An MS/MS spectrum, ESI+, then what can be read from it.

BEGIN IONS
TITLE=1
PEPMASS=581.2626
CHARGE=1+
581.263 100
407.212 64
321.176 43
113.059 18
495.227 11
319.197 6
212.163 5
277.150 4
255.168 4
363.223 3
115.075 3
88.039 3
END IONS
Small ions: 115.075 C6H11O2+, 113.059 C6H9O2+. Observed at 4.2 min.

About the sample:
Organism: Homo sapiens
Instrument: Q Exactive
Study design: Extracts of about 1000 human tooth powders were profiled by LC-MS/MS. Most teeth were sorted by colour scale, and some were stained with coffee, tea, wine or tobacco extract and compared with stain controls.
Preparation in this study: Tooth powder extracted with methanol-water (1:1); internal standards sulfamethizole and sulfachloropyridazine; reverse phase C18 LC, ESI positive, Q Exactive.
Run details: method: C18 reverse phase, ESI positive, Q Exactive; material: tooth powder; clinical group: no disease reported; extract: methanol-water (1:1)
Data set: phase2 1000 teeth
